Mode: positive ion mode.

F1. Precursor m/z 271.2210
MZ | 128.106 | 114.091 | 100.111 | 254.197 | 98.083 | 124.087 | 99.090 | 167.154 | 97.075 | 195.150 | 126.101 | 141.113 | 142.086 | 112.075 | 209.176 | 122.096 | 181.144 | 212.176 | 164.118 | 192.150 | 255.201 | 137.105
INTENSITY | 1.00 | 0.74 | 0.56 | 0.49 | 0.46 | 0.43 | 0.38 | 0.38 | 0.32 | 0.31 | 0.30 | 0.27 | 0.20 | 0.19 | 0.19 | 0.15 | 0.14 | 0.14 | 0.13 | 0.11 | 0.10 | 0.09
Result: By mass alone: 167.154 C10H19N2+, 100.111 C6H14N+, 99.090 C5H11N2+. Retention time: 4.8 min.

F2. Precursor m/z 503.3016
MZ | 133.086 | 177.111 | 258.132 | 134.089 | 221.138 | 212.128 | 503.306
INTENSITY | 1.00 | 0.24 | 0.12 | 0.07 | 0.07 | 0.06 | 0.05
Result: Likely undecaethylene glycol, OCCOCCOCCOCCOCCOCCOCCOCCOCCOCCOCCO (C22H46O12, [M+H]+). Confidence 0.82. Retention time: 4.8 min.
Annotated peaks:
  133.086 C6H13O3+ from *CCOCCOCCO
  177.111 C8H17O4+ from *CCOCCOCCOCCO
  221.138 C10H21O5+ from *CCOCCOCCOCCOCCO
  503.306 C22H47O12+ (precursor)
Ranked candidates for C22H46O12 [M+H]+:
  undecaethylene glycol, OCCOCCOCCOCCOCCOCCOCCOCCOCCOCCOCCO (82%)
  not listed (18%)

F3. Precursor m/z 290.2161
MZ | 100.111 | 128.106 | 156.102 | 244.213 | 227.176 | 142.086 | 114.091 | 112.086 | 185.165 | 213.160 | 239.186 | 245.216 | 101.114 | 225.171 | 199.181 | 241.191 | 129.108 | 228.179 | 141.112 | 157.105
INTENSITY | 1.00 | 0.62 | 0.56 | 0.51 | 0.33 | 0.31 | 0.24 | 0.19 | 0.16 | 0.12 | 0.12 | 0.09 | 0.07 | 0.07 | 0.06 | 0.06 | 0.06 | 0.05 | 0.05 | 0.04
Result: Precursor loses CH2O2 to 244.213. By mass alone: 100.111 C6H14N+. Retention time: 4.9 min.

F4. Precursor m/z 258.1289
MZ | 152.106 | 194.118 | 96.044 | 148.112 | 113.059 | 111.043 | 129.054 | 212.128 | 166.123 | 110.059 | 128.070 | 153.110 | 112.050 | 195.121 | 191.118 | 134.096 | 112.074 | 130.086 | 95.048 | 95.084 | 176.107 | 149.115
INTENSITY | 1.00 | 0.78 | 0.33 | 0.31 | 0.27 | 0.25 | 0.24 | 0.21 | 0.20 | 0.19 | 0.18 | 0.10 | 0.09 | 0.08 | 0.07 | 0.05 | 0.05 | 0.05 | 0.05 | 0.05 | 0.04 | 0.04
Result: C12H20NO5+; most likely C12H19NO5 as [M+H]+. No structure assigned. Confidence 0.73. Retention time: 4.9 min.
Annotated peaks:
  95.048 C6H7O+
  95.084 C7H11+
  96.044 C5H6NO+
  110.059 C6H8NO+
  111.043 C6H7O2+
  112.074 C6H10NO+
  113.059 C6H9O2+
  128.070 C6H10NO2+
  129.054 C6H9O3+
  130.086 C6H12NO2+
  134.096 C9H12N+
  148.112 C10H14N+
  152.106 C9H14NO+
  166.123 C10H16NO+ loss of C2H4O4
  176.107 C11H14NO+ loss of CH6O4
  194.118 C11H16NO2+ loss of CH2O2 + H2O
  212.128 C11H18NO3+ loss of CH2O2

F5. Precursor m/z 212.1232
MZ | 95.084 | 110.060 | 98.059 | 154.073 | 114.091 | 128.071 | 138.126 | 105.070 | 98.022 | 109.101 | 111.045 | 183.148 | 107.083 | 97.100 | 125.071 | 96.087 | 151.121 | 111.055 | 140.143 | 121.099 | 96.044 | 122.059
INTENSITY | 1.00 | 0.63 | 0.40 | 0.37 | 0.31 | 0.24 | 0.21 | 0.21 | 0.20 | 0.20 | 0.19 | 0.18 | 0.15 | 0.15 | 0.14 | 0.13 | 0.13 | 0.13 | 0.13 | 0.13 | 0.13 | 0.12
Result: By mass alone: 140.143 C9H18N+, 109.101 C8H13+, 97.100 C7H13+. Retention time: 4.9 min.

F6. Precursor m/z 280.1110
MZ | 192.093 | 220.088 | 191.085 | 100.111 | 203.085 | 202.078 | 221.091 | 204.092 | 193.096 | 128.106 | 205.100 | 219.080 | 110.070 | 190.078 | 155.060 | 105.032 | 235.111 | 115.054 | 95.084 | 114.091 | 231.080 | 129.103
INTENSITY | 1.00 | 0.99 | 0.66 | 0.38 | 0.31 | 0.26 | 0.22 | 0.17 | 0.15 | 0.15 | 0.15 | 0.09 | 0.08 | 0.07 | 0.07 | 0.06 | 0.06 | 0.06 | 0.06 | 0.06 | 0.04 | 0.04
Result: Best ion formula, uncertain: C12H19NNaO5+. Another ion of the same compound would help confirm this. Some main peaks are unassigned, so the spectrum may be mixed. Retention time: 4.9 min.

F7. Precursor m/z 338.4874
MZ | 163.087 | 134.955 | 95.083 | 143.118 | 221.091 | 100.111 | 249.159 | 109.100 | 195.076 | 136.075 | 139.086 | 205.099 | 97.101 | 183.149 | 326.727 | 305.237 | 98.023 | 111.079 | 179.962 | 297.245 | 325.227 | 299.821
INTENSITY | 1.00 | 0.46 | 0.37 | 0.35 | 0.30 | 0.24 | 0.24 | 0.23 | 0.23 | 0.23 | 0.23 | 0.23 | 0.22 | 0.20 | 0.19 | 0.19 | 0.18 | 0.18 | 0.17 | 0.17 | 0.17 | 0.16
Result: By mass alone: 100.111 C6H14N+, 97.101 C7H13+. Retention time: 4.9 min.

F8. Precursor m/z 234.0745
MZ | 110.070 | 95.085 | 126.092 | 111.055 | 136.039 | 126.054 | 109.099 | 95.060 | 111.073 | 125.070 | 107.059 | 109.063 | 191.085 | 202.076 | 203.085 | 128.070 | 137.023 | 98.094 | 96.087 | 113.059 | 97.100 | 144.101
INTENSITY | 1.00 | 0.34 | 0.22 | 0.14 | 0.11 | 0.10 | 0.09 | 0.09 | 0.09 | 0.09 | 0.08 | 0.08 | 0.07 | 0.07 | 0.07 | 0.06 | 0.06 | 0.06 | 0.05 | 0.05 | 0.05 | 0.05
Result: Best ion formula, uncertain: C12H12NO4+. This scan alone may not settle the call. Some main peaks are unassigned, so the spectrum may be mixed. Retention time: 4.9 min.

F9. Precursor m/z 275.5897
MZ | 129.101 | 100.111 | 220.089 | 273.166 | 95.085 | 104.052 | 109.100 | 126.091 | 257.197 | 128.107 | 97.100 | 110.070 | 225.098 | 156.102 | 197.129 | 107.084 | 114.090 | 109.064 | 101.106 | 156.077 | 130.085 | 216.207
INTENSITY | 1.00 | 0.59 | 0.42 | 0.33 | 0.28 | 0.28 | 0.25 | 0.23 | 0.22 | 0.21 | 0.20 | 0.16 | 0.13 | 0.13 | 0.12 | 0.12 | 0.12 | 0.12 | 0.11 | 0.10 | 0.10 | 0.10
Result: Unassigned. Retention time: 5.0 min.

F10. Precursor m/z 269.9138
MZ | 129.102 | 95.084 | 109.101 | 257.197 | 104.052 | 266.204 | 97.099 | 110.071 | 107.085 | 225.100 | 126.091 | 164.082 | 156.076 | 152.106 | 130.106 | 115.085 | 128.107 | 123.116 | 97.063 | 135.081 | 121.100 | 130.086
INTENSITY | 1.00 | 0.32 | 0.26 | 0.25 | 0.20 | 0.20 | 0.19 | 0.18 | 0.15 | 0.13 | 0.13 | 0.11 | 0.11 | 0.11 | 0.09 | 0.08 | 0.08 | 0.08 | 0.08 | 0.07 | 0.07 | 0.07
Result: No confident match or formula. Retention time: 5.0 min.

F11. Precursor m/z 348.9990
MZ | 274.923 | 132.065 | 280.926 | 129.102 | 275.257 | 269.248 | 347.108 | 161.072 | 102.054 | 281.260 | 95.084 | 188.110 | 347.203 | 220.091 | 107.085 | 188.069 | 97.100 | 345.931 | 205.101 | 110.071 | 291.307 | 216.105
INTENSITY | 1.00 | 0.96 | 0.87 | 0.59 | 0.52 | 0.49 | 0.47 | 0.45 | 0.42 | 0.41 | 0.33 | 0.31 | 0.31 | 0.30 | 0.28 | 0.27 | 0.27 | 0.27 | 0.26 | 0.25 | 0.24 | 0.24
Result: By mass alone: 102.054 C4H8NO2+, 97.100 C7H13+. Retention time: 5.0 min.

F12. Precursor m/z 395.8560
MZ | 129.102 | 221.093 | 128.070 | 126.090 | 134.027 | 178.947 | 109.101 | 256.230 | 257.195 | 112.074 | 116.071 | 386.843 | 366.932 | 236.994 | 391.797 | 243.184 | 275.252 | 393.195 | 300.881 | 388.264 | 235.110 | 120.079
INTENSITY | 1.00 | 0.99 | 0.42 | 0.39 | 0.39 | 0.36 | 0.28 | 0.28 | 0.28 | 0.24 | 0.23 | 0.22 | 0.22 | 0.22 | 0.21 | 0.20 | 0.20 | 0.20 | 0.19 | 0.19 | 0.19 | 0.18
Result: By mass alone: 116.071 C5H10NO2+. Retention time: 5.0 min.

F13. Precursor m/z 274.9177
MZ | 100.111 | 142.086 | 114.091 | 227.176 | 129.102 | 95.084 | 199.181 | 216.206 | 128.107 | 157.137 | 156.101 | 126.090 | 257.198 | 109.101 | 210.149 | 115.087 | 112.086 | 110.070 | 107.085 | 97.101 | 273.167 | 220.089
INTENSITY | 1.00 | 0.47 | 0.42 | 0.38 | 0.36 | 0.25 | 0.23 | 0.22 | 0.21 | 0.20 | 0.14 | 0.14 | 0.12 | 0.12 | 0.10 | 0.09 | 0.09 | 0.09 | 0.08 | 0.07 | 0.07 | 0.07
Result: No annotation. Retention time: 5.1 min.

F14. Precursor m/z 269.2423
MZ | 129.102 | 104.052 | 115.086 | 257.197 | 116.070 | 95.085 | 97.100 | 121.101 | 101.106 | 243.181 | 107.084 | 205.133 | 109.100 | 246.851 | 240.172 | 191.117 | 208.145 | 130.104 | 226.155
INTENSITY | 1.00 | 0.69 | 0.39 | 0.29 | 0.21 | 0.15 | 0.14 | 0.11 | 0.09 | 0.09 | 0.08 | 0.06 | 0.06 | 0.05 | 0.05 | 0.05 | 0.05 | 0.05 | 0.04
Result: Unassigned. Retention time: 5.1 min.

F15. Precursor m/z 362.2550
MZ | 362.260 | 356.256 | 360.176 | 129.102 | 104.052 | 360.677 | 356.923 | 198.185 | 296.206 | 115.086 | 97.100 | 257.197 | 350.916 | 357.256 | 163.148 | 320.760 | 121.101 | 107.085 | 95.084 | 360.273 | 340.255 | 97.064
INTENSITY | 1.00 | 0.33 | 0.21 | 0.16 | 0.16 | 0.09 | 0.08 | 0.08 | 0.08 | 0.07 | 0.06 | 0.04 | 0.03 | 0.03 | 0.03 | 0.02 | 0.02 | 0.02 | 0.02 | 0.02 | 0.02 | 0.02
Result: By mass alone: 163.148 C12H19+, 115.086 C5H11N2O+, 97.100 C7H13+. Retention time: 5.1 min.

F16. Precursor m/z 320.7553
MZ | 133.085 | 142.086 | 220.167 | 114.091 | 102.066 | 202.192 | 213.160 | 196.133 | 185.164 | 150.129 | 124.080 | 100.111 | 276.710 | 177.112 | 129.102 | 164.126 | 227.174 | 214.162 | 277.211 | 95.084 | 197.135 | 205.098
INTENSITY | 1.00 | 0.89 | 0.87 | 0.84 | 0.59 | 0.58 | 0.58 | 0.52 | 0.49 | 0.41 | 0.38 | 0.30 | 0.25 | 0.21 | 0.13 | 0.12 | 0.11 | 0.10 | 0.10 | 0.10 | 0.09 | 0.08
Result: By mass alone: 100.111 C6H14N+. Retention time: 5.2 min.

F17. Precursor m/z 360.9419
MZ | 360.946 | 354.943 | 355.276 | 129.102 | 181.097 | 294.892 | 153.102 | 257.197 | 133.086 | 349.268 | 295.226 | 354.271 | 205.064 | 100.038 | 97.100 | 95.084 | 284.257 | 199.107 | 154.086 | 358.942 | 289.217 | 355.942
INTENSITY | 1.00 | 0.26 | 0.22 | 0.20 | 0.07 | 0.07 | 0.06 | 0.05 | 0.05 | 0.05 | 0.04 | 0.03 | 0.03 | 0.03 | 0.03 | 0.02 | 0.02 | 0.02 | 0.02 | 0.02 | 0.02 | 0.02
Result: By mass alone: 97.100 C7H13+. Retention time: 5.3 min.

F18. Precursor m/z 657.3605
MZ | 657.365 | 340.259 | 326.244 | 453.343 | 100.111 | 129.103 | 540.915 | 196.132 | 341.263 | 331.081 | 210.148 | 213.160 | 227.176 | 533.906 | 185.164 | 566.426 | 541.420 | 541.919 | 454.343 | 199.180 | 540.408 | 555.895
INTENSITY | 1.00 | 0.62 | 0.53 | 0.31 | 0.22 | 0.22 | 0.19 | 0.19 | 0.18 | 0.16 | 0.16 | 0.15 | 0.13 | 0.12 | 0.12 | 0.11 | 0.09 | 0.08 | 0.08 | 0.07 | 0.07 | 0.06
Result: By mass alone: 100.111 C6H14N+. Retention time: 5.3 min.

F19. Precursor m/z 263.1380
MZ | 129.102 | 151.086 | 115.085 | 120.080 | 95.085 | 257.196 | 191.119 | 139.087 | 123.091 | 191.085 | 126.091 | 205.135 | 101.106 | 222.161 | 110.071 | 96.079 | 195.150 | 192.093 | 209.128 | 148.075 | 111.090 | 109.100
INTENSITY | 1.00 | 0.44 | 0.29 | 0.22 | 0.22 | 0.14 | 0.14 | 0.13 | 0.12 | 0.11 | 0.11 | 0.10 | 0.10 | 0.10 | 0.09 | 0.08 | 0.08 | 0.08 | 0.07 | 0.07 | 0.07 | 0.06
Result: Formula candidates: C14H19N2O3+, score 0.53; C11H23N2O3S+, score 0.12. Assuming C14H19N2O3+: peaks explained: 209.128 C11H17N2O2+, 205.135 C12H17N2O+, 191.119 C11H15N2O+, 151.086 C8H11N2O+, 148.075 C9H10NO+, 139.087 C7H11N2O+, 126.091 C7H12NO+, 123.091 C7H11N2+, 120.080 C8H10N+, 115.085 C5H11N2O+, 111.090 C6H11N2+, 109.100 C8H13+, 101.106 C5H13N2+, 96.079 C6H10N+, 95.085 C7H11+. Retention time: 5.3 min.

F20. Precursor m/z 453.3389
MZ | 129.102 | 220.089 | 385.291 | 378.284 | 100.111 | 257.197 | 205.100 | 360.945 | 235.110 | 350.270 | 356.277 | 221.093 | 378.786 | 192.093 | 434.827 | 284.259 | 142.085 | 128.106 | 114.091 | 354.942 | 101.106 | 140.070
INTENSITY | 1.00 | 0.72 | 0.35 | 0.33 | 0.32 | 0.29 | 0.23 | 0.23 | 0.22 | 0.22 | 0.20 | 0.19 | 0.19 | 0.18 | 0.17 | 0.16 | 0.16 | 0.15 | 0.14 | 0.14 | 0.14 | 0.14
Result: By mass alone: 101.106 C5H13N2+, 100.111 C6H14N+. Retention time: 5.3 min.

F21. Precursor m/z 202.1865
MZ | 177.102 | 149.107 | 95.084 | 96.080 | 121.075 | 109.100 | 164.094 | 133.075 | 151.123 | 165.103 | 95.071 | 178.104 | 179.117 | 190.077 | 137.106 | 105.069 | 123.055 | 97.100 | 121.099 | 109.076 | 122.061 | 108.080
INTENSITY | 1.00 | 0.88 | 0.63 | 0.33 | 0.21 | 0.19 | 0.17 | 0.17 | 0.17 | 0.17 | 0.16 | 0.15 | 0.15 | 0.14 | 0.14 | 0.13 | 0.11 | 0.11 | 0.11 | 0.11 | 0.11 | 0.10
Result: Unknown. Retention time: 5.3 min.

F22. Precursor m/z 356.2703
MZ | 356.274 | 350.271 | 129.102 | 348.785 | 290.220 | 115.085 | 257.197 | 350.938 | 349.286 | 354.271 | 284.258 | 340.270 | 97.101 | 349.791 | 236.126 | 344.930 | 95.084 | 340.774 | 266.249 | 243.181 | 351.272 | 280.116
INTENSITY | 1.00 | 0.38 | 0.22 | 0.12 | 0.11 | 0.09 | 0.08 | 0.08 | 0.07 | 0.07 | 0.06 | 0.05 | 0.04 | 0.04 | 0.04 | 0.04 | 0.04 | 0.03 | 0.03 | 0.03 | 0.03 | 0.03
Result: By mass alone: 115.085 C5H11N2O+, 97.101 C7H13+. Retention time: 5.3 min.

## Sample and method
Source: Photorhabdus or Xenorhabdus
Instrument: impact
Preparation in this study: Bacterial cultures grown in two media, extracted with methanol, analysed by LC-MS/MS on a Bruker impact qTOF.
Extract: methanol
Method: Bruker impact qTOF LC-MS/MS
Material: bacterial culture extract
Dataset: PhotoXeno Thai screen
MassIVE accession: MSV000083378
